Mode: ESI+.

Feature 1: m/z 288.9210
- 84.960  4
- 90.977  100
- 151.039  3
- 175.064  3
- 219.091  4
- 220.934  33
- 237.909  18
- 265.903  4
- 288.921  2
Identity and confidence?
Reads as inorganic or metal-containing ion. Elutes at 5.2 min.

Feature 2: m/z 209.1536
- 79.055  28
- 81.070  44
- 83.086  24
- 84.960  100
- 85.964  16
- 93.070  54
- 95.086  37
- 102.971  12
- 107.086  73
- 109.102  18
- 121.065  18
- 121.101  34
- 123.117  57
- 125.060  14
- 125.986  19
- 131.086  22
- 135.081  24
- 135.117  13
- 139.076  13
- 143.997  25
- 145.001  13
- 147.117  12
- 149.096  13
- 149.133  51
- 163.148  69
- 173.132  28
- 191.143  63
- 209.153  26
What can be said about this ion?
The ion is C13H21O2+. Elutes at 5.2 min.
Peak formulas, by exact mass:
  m/z 79.055 C6H7+
  m/z 81.070 C6H9+
  m/z 83.086 C6H11+
  m/z 93.070 C7H9+
  m/z 95.086 C7H11+
  m/z 107.086 C8H11+
  m/z 109.102 C8H13+
  m/z 121.065 C8H9O+ (loss of C5H12O)
  m/z 121.101 C9H13+ (loss of C4H8O2)
  m/z 123.117 C9H15+ (loss of C4H6O2)
  m/z 125.060 C7H9O2+ (loss of C6H12)
  m/z 131.086 C10H11+ (loss of C3H10O2)
  m/z 135.081 C9H11O+ (loss of C4H10O)
  m/z 135.117 C10H15+ (loss of C3H6O2)
  m/z 139.076 C8H11O2+ (loss of C5H10)
  m/z 147.117 C11H15+ (loss of C2H6O2)
  m/z 149.096 C10H13O+ (loss of C3H8O)
  m/z 149.133 C11H17+ (loss of C2H4O2)
  m/z 163.148 C12H19+ (loss of CH2O2)
  m/z 173.132 C13H17+ (loss of 2 H2O)
  m/z 191.143 C13H19O+ (loss of H2O)
  m/z 209.153 precursor

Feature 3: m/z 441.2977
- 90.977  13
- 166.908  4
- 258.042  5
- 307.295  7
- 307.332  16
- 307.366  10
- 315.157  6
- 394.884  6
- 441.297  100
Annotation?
Best ion formula, uncertain: C26H42NaO4+. A better scan would help confirm this. Elutes at 5.3 min.

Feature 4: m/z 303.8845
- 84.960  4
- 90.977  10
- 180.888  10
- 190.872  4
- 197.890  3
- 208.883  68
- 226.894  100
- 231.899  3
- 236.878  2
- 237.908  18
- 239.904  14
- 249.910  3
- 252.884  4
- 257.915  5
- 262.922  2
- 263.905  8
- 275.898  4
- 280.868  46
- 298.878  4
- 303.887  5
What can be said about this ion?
Reads as inorganic or metal-containing ion. Elutes at 5.3 min.

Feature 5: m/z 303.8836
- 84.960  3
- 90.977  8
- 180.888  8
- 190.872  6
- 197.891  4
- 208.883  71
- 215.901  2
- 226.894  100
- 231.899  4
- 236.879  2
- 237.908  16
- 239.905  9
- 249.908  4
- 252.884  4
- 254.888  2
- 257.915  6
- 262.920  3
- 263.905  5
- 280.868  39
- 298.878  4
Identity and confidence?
Reads as inorganic or metal-containing ion. Elutes at 5.3 min.

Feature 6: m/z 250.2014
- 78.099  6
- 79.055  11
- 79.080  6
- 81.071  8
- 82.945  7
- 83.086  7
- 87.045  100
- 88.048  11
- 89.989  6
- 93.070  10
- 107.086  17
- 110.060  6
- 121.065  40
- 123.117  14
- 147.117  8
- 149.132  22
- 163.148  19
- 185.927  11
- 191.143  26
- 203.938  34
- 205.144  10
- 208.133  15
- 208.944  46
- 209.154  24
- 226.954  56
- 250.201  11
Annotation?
Best ion formula, uncertain: C12H28NO4+. A better scan would help confirm this. Elutes at 5.3 min.

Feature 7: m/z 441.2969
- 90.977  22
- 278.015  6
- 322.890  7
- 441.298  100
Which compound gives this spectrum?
The ion is C26H42NaO4+. This ion alone may not settle the call. Elutes at 5.2 min.

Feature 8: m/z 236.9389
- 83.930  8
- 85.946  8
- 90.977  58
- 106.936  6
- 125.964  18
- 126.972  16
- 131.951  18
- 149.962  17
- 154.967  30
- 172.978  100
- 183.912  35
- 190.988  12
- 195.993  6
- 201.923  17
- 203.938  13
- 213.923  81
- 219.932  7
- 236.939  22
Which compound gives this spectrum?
Reads as inorganic or metal-containing ion. Elutes at 5.3 min.

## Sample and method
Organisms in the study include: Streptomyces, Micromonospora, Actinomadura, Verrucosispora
Acquired on: Q Exactive
Preparation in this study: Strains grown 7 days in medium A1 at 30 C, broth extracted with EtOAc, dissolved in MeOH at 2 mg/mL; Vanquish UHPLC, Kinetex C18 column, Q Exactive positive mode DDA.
Sample: material: bacterial culture crude extract; method: Q Exactive, C18, positive mode; strain: PTE-054; extract: ethyl acetate; time: 7 days; medium: medium A1
Dataset: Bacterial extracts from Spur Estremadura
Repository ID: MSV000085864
